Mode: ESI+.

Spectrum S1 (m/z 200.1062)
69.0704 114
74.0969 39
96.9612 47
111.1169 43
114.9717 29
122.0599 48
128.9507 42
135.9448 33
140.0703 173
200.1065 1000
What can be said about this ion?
Ion formula probably C13H14NO+. Observed at 500 s.

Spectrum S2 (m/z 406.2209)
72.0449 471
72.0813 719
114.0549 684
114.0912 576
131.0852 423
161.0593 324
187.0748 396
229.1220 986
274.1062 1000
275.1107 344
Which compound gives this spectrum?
Ion C22H32NO6+, likely [M+H]+ of C22H31NO6; structure open. Estimated probability 0.80. Observed at 498 s.
Peak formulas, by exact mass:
- 72.0449 C3H6NO+
- 72.0813 C4H10N+
- 114.0549 C5H8NO2+
- 114.0912 C6H12NO+
- 131.0852 C10H11+
- 161.0593 C10H9O2+
- 187.0748 C12H11O2+
- 229.1220 C15H17O2+ loss of C7H15NO4
- 274.1062 C15H16NO4+ loss of C7H16O2

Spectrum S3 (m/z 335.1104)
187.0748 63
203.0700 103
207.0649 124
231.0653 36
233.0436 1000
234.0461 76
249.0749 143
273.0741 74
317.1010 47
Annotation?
Losses from the precursor: C5H8O4 to 203.0700. Tentative formulas, best first: C17H19O7+, score 0.88. If right, neutral C17H18O7, [M+H]+. Assuming C17H19O7+: main product ions: 317.1010 C17H17O6+, 249.0749 C13H13O5+, 233.0436 C12H9O5+, 207.0649 C11H11O4+, 203.0700 C12H11O3+, 187.0748 C12H11O2+. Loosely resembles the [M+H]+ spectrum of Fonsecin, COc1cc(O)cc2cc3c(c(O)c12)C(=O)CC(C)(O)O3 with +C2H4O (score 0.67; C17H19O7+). Observed at 499 s.

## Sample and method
Organisms in the study include: Bacteria, Fungi
Acquired on: Q Exactive Plus
Preparation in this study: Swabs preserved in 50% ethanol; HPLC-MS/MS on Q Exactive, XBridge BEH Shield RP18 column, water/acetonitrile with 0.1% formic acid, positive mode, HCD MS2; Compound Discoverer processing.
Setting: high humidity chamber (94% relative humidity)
Material: building material coupon swab
Project: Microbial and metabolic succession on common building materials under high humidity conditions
Keywords: metabolomics, built environment
